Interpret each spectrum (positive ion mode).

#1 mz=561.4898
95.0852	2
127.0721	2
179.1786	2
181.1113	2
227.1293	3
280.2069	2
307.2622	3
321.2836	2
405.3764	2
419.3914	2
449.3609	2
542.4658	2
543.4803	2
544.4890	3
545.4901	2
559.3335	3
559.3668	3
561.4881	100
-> Tentative composition C36H65O4+. A better scan would help confirm this. tR 360 s.

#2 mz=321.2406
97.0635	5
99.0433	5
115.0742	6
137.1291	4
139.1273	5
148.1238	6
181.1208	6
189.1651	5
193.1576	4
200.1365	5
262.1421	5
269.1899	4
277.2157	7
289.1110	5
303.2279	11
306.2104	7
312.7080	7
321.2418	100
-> Tentative composition C20H33O3+. A better scan would help confirm this. tR 360 s.

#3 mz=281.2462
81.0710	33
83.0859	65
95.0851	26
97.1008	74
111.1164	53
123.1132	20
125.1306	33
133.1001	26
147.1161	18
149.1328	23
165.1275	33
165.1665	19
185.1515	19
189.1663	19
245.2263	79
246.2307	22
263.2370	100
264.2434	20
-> C18H33O2+; most likely C18H32O2 as [M+H]+. No structure assigned. Likely class: Fatty Acyls. tR 362 s.
Peak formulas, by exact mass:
- 83.0859 C6H11+
- 95.0851 C7H11+
- 97.1008 C7H13+
- 111.1164 C8H15+
- 133.1001 C10H13+
- 147.1161 C11H15+
- 149.1328 C11H17+
- 165.1275 C11H17O+
- 245.2263 C18H29+
- 263.2370 C18H31O+

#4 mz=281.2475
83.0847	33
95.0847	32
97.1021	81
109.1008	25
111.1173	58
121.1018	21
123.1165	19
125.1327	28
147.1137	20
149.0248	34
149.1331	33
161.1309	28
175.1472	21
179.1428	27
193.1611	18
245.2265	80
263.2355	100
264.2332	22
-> C18H33O2+; most likely C18H32O2 as [M+H]+. No structure assigned. Likely class: Fatty Acyls. tR 363 s.
Peak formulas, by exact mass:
- 83.0847 C6H11+
- 95.0847 C7H11+
- 109.1008 C8H13+
- 111.1173 C8H15+
- 121.1018 C9H13+
- 123.1165 C9H15+
- 125.1327 C9H17+
- 149.1331 C11H17+
- 179.1428 C12H19O+
- 245.2265 C18H29+
- 263.2355 C18H31O+

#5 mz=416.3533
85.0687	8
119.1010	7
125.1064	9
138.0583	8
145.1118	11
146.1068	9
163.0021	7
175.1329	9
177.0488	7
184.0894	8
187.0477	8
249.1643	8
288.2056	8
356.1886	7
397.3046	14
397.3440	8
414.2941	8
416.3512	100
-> Tentative composition C27H46NO2+. A better scan would help confirm this. tR 363 s.

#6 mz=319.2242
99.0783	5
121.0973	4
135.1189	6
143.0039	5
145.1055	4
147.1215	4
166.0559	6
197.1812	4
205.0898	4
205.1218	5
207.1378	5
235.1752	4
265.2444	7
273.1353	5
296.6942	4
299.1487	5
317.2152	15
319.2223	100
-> Ion formula C18H32NaO3+; adduct and structure open. This ion alone may not settle the call. tR 365 s.

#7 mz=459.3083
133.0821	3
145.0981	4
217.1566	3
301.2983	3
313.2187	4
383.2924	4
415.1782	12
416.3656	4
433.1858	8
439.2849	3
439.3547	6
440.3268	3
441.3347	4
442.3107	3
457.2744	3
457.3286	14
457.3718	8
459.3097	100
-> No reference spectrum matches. Formula: undetermined. tR 365 s.

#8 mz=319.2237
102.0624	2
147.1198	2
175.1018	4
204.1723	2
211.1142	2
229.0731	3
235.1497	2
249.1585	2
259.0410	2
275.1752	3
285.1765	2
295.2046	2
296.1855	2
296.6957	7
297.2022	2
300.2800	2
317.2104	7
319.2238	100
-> Ion formula C18H32NaO3+; adduct and structure open. This ion alone may not settle the call. tR 366 s.

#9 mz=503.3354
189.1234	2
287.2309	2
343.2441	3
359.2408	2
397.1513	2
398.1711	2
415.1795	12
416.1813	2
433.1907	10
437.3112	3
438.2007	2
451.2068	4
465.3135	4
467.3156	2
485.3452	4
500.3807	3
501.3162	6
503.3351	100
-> Tentative composition C28H48NaO6+. A better scan would help confirm this. tR 366 s.

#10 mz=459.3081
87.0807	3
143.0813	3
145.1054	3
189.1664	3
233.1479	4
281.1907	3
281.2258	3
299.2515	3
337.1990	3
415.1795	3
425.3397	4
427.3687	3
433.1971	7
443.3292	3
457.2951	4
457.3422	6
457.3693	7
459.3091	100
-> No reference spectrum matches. Formula: undetermined. Fragments with one fitting formula: 143.0813 C6H11N2O2+, 87.0807 C5H11O+. tR 366 s.

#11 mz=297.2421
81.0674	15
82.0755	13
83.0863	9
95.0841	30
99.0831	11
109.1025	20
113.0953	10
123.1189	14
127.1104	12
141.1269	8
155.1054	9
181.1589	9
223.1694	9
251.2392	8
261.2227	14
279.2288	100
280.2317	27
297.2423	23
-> Ion formula C18H33O3+; adduct and structure open. A better scan would help confirm this. tR 367 s.

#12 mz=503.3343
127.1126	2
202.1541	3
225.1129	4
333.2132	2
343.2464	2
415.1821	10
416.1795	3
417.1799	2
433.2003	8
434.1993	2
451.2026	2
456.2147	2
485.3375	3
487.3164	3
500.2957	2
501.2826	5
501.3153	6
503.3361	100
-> Tentative composition C28H48NaO6+. A better scan would help confirm this. tR 367 s.

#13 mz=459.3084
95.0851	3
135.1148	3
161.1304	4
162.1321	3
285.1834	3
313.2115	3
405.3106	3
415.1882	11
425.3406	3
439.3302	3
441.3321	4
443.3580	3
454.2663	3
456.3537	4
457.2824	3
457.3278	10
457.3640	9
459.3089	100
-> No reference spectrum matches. Formula: undetermined. Fragments with one fitting formula: 95.0851 C7H11+. tR 367 s.

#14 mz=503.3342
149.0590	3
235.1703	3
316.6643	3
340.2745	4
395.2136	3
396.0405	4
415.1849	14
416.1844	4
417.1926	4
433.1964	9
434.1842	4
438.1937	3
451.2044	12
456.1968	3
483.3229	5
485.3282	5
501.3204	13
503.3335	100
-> Tentative composition C28H48NaO6+. tR 368 s.

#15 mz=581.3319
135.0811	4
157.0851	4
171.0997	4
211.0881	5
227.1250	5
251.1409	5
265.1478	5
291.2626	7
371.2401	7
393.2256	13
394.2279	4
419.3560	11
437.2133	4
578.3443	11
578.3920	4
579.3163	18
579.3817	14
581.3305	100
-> Tentative composition C29H50NaO10+. A better scan would help confirm this. tR 369 s.

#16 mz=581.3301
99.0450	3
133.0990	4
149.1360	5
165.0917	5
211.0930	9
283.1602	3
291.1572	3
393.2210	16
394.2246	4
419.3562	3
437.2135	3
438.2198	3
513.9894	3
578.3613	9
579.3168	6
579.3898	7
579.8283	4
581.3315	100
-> Ion formula C29H50NaO10+; adduct and structure open. A better scan would help confirm this. tR 369 s.

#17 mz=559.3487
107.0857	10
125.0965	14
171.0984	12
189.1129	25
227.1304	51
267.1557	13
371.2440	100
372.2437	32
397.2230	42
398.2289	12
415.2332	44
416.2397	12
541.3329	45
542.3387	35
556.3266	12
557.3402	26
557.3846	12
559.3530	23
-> Tentative composition C29H51O10+. A better scan would help confirm this. tR 369 s.

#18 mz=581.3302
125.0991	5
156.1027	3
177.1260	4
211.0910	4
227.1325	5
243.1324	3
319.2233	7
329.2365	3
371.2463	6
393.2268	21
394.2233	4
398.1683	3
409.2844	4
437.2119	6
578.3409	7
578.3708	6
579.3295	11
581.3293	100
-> Ion formula C29H50NaO10+; adduct and structure open. A better scan would help confirm this. tR 370 s.

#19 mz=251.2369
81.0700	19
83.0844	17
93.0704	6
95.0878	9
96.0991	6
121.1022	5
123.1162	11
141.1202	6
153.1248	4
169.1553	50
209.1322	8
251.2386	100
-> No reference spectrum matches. Formula: undetermined. Fragments with one fitting formula: 123.1162 C9H15+, 93.0704 C7H9+, 81.0700 C6H9+. tR 373 s.

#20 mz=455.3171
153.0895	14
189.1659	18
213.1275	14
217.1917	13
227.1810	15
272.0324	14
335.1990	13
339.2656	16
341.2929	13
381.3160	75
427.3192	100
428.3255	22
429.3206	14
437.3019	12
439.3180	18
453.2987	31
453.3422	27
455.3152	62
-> Ion formula C29H43O4+; adduct and structure open. A better scan would help confirm this. tR 374 s.

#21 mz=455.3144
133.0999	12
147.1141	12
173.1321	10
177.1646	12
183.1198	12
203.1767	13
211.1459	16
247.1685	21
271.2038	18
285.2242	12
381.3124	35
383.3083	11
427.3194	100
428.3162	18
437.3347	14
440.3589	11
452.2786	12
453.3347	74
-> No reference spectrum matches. Formula: undetermined. Losses from the precursor: CO to 427.3194, C2H2O3 to 381.3124. Fragments with one fitting formula: 173.1321 C13H17+. tR 374 s.

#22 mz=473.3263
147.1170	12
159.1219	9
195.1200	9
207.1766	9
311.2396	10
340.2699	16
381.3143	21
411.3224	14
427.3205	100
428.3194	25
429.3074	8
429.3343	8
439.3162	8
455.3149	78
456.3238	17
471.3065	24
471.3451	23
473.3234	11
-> C29H45O5+; most likely C29H44O5 as [M+H]+. No structure assigned. tR 375 s.
Peak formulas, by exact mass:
- 147.1170 C11H15+
- 381.3143 C27H41O+
- 427.3205 C28H43O3+
- 429.3343 C28H45O3+
- 455.3149 C29H43O4+
- 456.3238 C29H44O4+•
- 473.3234 C29H45O5+ precursor

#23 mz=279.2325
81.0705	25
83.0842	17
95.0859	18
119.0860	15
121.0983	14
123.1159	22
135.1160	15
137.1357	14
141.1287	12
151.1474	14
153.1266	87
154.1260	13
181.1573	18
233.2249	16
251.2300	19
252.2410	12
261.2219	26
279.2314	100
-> Tentative composition C18H31O2+. tR 375 s.
Peak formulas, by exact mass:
- 81.0705 C6H9+
- 95.0859 C7H11+
- 119.0860 C9H11+
- 123.1159 C9H15+
- 135.1160 C10H15+
- 151.1474 C11H19+
- 153.1266 C10H17O+
- 233.2249 C17H29+
- 261.2219 C18H29O+
- 279.2314 C18H31O2+ precursor
Possible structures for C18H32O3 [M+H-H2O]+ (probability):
- Rhizobialide, CCCCCCC(=O)CCCCCCCC1CCC(=O)O1 0.16
- not listed 0.84

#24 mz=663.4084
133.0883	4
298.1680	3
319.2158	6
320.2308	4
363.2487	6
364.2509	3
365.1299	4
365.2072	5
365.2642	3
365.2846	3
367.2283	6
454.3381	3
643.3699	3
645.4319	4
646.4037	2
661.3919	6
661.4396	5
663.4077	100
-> Tentative composition C37H59O10+. This ion alone may not settle the call. tR 377 s.

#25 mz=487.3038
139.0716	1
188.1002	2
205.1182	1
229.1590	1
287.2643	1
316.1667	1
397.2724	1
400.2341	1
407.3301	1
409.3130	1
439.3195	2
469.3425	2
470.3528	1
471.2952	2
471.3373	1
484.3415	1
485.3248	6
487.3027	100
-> Tentative composition C27H44NaO6+. A better scan would help confirm this. tR 378 s.
